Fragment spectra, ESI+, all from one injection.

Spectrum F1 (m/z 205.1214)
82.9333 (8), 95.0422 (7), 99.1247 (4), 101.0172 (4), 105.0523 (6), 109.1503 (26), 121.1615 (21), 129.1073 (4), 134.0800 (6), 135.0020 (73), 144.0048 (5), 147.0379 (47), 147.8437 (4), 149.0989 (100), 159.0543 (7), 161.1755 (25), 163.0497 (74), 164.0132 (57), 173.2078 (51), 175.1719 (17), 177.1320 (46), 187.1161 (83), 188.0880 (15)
The ion is C13H17O2+. A better scan would help confirm this. Some main peaks are unassigned, so the spectrum may be mixed. Eluted at 547 s.

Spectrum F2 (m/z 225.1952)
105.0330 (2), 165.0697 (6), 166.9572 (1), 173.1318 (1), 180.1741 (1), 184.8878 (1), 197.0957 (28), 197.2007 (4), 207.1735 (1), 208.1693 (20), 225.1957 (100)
Mass differences fit NH3 to 208.1693, CO to 197.2007. Eluted at 524 s.

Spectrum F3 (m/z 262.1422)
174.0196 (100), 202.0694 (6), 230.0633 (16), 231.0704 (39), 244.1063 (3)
The ion is C15H20NO3+. A better scan would help confirm this. Some main peaks are unassigned, so the spectrum may be mixed. Eluted at 513 s.

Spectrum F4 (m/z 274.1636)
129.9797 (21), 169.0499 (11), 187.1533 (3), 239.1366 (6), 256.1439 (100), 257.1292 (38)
The ion is C13H24NO5+. A better scan would help confirm this. Some main peaks are unassigned, so the spectrum may be mixed. Eluted at 257 s.

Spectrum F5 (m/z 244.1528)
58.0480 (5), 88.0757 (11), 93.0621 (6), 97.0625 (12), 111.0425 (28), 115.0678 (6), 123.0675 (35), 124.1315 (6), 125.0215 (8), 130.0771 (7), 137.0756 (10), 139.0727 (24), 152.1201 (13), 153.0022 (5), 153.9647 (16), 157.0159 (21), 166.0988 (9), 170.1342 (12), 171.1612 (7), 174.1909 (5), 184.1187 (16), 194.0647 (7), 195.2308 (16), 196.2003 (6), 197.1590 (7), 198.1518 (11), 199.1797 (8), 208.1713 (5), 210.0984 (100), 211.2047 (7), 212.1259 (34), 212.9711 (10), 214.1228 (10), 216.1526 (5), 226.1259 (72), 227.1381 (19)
Ion formula probably C12H22NO4+. Some main peaks are unassigned, so the spectrum may be mixed. Eluted at 455 s.

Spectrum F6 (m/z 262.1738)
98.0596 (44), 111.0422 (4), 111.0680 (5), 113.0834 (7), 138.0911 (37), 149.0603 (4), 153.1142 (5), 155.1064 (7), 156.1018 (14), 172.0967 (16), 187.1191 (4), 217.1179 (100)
Mass differences fit C2H7N to 217.1179. Ranked ion formulas (unconfirmed): C11H24N3O4+ (92% of fragment height). Eluted at 254 s.

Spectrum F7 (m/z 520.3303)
131.0701 (4, C6H11O3+), 133.0856 (100, C6H13O3+), 177.1117 (16, C8H17O4+)
[M+NH4]+ of C22H46O12; best candidate, uncertain: undecaethylene glycol, OCCOCCOCCOCCOCCOCCOCCOCCOCCOCCOCCO. Likely class: Organooxygen compounds. (p = 0.65). Eluted at 194 s.
Possible structures for C22H46O12 [M+NH4]+ (probability): undecaethylene glycol, OCCOCCOCCOCCOCCOCCOCCOCCOCCOCCOCCO 0.65; other 0.35

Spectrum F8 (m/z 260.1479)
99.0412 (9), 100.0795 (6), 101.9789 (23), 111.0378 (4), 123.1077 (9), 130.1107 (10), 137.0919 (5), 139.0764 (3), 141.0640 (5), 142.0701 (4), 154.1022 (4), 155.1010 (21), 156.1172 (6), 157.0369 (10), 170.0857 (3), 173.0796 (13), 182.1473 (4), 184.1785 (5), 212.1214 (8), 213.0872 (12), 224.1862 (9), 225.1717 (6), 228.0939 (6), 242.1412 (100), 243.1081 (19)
Ion formula probably C12H22NO5+. Eluted at 309 s.

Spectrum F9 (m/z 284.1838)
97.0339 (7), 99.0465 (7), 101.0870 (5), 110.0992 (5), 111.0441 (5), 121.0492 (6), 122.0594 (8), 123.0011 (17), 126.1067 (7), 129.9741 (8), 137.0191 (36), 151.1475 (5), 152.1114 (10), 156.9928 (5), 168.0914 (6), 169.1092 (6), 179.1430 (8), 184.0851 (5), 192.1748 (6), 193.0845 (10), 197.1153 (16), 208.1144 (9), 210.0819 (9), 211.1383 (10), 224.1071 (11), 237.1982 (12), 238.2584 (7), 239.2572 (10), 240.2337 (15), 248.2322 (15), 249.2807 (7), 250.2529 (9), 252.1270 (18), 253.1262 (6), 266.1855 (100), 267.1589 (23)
Ion formula probably C15H26NO4+. Some main peaks are unassigned, so the spectrum may be mixed. Eluted at 353 s.

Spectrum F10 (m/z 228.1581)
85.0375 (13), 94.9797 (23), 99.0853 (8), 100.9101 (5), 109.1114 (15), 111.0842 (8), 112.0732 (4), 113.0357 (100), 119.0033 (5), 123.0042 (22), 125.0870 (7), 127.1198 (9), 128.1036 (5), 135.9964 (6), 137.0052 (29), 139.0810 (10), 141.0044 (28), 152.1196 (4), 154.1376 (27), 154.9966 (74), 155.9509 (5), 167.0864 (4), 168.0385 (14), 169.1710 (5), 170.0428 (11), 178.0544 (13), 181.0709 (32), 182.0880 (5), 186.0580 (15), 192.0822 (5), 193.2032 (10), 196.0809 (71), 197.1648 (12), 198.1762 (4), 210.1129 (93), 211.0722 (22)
The ion is C12H22NO3+. A better scan would help confirm this. Some main peaks are unassigned, so the spectrum may be mixed. Eluted at 371 s.

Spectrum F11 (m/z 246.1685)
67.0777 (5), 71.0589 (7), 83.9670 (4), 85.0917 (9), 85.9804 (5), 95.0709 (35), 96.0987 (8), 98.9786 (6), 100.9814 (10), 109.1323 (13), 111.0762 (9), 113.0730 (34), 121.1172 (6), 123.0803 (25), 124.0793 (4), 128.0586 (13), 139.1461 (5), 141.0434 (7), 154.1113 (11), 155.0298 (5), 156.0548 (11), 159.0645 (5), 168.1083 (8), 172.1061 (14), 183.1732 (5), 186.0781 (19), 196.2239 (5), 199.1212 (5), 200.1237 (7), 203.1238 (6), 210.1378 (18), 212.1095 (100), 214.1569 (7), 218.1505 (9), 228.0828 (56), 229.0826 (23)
Ion formula probably C12H24NO4+. Some main peaks are unassigned, so the spectrum may be mixed. Eluted at 380 s.

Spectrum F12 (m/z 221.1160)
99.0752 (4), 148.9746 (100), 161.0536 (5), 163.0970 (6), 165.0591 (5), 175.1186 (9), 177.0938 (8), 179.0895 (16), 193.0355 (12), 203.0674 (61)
Ion formula probably C13H17O3+. A better scan would help confirm this. Some main peaks are unassigned, so the spectrum may be mixed. Eluted at 414 s.

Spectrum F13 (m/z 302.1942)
95.0846 (4, C7H11+), 96.0802 (6, C6H10N+), 97.0641 (6, C6H9O+), 99.0434 (5, C5H7O2+), 99.0797 (2, C6H11O+), 101.0596 (2, C5H9O2+), 109.1008 (3, C8H13+ (C7H15NO5 lost)), 111.0802 (5, C7H11O+ (C8H17NO4 lost)), 113.0592 (3, C6H9O2+ (C9H19NO3 lost)), 114.0911 (4, C6H12NO+ (C9H16O4 lost)), 121.1006 (3, C9H13+ (C6H15NO5 lost)), 122.0960 (4, C8H12N+ (C7H16O5 lost)), 123.0800 (19, C8H11O+ (C7H17NO4 lost)), 123.1168 (2, C9H15+ (C6H13NO5 lost)), 126.0906 (5, C7H12NO+ (C8H16O4 lost)), 127.0747 (2, C7H11O2+ (C8H17NO3 lost)), 127.0987 (3), 130.0859 (21, C6H12NO2+ (C9H16O3 lost)), 137.0957 (23, C9H13O+ (C6H15NO4 lost)), 139.0751 (3, C8H11O2+ (C7H17NO3 lost)), 141.0903 (4, C8H13O2+ (C7H15NO3 lost)), 142.0860 (6, C7H12NO2+ (C8H16O3 lost)), 144.1015 (9, C7H14NO2+ (C8H14O3 lost)), 152.1064 (3, C9H14NO+ (C6H14O4 lost)), 157.0858 (2, C8H13O3+ (C7H15NO2 lost)), 168.1374 (4, C10H18NO+ (C5H10O4 lost)), 170.1172 (7, C9H16NO2+ (C6H12O3 lost)), 179.1070 (3), 184.1329 (3, C10H18NO2+ (C5H10O3 lost)), 210.1484 (3, C12H20NO2+ (C3H8O3 lost)), 228.1588 (26, C12H22NO3+ (C3H6O2 lost)), 246.1226 (6), 255.1582 (2, C14H23O4+ (CH5NO lost)), 275.1744 (27), 284.1849 (11, C15H26NO4+ (H2O lost)), 302.1954 (100, C15H28NO5+ (precursor))
C15H28NO5+; most likely C15H27NO5 as [M+H]+. No structure assigned. (p = 0.75). Eluted at 350 s.

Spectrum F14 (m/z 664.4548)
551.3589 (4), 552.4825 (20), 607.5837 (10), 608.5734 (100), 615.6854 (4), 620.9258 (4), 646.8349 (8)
Ion formula probably C42H64O4P+. The selected precursor is its M+1 isotope peak. Eluted at 82 s.

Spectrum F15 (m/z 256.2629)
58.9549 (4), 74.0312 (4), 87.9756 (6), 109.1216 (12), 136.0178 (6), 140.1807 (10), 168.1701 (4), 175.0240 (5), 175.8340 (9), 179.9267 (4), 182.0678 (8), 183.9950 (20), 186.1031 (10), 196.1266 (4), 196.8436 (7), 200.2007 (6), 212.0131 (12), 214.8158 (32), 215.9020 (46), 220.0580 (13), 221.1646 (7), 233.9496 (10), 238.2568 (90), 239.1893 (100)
Ion formula probably C16H34NO+. A better scan would help confirm this. Some main peaks are unassigned, so the spectrum may be mixed. Eluted at 67 s.

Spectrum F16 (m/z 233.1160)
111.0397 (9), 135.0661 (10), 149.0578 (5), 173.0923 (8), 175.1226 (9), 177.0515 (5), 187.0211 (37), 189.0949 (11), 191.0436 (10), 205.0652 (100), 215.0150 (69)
The ion is C14H17O3+. A better scan would help confirm this. Some main peaks are unassigned, so the spectrum may be mixed. Eluted at 404 s.

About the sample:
Source: Homo sapiens
Mass spectrometer: LTQ Orbitrap Velos
Treatment: MERS-CoV delta35 mutant infection
Material: Calu-3 2B4 cells
Time: 0 hours
Method: lipidomics, positive mode
Project: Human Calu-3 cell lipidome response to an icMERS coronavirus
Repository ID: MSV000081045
